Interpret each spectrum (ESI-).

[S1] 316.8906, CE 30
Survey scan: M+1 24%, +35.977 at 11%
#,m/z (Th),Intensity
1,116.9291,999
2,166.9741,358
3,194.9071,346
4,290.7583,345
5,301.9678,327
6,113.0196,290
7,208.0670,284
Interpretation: Likely inorganic or metal-containing ion. Elutes at 3.0 min.

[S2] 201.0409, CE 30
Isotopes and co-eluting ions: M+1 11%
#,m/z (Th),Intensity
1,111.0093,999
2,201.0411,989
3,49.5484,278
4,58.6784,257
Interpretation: Composition C8H9O6-; not identified further. A better scan would help confirm this. Elutes at 3.0 min.
Ranked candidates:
  0.09 Ethyl aconitate, CCOC(=O)C=C(CC(=O)O)C(=O)O as [M-H]-
  0.04 Epispaeropsidone, COC1=CC(=O)C2OC2C1O as [M+HCOO]-
  0.03 5-hydroxy-3-methoxy-7-oxabicyclo[4.1.0]hept-3-en-2-one, COC1=CC(O)C2OC2C1=O as [M+HCOO]-
  0.84 something else
Peak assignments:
  201.0411 C8H9O6- (precursor)
  111.0093 C5H3O3- (C3H6O3 lost)

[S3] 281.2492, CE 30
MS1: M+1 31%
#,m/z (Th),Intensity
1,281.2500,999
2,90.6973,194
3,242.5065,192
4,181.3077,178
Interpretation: Composition C18H33O2-; not identified further. A better scan would help confirm this. Elutes at 3.0 min.

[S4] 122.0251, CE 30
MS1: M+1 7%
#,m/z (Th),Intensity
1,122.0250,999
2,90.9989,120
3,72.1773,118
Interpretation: Composition C6H4NO2-; not identified further. A better scan would help confirm this. Elutes at 3.0 min.

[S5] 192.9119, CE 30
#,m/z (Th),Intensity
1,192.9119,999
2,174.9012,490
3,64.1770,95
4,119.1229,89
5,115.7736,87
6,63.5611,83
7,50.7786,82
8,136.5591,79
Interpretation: Likely inorganic or metal-containing ion. A better scan would help confirm this. Elutes at 3.1 min.

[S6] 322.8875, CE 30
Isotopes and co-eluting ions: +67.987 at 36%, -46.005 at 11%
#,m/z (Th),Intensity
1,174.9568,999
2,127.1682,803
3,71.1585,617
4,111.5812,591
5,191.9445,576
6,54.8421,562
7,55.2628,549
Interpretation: Likely inorganic or metal-containing ion. A better scan would help confirm this. Elutes at 3.1 min.

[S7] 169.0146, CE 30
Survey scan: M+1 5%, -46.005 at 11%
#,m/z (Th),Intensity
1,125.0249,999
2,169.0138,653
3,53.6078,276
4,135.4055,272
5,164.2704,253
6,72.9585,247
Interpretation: Composition C7H5O5-; not identified further. A better scan would help confirm this. Elutes at 3.1 min.

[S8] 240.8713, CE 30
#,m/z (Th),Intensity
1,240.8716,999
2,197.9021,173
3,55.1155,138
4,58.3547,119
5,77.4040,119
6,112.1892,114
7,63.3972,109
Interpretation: Likely inorganic or metal-containing ion. A better scan would help confirm this. Elutes at 3.1 min.

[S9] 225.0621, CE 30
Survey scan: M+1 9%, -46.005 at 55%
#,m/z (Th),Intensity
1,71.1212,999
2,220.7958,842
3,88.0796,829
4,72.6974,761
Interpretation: Composition C7H13O8-; not identified further. A better scan would help confirm this. Some main peaks are unassigned, so the spectrum may be mixed. Elutes at 3.1 min.

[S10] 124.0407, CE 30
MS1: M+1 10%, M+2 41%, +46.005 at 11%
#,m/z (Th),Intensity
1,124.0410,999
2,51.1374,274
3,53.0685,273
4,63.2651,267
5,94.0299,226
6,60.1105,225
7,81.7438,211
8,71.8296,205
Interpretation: Composition C6H6NO2-; not identified further. A better scan would help confirm this. Some main peaks are unassigned, so the spectrum may be mixed. Elutes at 3.1 min.

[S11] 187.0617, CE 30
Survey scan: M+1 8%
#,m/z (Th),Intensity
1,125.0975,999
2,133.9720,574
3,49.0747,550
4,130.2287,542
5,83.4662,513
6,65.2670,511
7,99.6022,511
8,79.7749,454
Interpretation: Ion formula probably C8H11O5-. Some main peaks are unassigned, so the spectrum may be mixed. Elutes at 3.1 min.

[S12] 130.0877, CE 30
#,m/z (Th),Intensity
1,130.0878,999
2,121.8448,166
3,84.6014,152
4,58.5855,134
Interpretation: Composition C6H12NO2-; not identified further. A better scan would help confirm this. Elutes at 3.1 min.

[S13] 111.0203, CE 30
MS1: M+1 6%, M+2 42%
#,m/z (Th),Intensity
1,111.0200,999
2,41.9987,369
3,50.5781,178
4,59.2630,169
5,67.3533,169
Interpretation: Composition C4H3N2O2-; not identified further. A better scan would help confirm this. Elutes at 3.1 min.

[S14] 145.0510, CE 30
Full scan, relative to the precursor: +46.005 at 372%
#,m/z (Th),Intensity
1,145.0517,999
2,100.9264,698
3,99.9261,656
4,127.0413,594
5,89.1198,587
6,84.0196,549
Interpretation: Composition C6H9O4-; not identified further. Some main peaks are unassigned, so the spectrum may be mixed. Elutes at 3.1 min.

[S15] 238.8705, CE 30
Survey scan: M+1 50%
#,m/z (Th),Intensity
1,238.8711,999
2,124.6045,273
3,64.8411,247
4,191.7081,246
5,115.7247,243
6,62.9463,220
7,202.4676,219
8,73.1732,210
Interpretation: Likely inorganic or metal-containing ion. A better scan would help confirm this. Elutes at 3.1 min.

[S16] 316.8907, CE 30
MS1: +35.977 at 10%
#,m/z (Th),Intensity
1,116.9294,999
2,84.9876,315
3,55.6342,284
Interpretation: Likely inorganic or metal-containing ion. A better scan would help confirm this. Elutes at 3.1 min.

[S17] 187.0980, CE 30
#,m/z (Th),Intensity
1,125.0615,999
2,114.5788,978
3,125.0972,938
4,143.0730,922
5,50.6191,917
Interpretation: Likely formula C9H16O4 ([M-H]-, ion C9H15O4-). Some main peaks are unassigned, so the spectrum may be mixed. The spectrum may be mixed. Elutes at 3.1 min.

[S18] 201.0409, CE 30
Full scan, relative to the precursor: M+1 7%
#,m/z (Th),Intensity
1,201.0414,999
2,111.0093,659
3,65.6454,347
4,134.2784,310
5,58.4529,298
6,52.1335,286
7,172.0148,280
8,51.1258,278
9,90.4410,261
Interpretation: Composition C8H9O6-; not identified further. A better scan would help confirm this. Some main peaks are unassigned, so the spectrum may be mixed. Elutes at 3.1 min.

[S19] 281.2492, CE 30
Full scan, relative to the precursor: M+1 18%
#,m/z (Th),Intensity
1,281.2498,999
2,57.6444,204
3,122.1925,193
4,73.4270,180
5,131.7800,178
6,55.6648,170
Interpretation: Composition C18H33O2-; not identified further. A better scan would help confirm this. Elutes at 3.1 min.

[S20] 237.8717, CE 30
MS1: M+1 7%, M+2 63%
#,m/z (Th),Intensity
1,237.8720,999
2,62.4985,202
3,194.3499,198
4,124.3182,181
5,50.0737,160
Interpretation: Likely inorganic or metal-containing ion. A better scan would help confirm this. Elutes at 3.1 min.

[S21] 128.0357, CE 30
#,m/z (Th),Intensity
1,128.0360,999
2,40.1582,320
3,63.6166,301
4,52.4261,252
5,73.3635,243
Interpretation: Composition C5H6NO3-; not identified further. A better scan would help confirm this. Elutes at 3.1 min.

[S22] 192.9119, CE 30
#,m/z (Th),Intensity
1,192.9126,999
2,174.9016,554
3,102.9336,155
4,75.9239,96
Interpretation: Likely inorganic or metal-containing ion. A better scan would help confirm this. Elutes at 3.1 min.

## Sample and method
Organism: Thermus thermophilus
Instrument: Thermo Orbitrap Exploris 120
Sample metadata: group: thermophile; material: sterilized milk culture; method: negative ion mode; strain: isolate AR1; treatment: thermophilic isolate inoculated, 55 C for 48 hours; chromatography: Reversed phase; ACQUITY UPLC HSS T3 (150 x 2.1mm,1.8um)
Study: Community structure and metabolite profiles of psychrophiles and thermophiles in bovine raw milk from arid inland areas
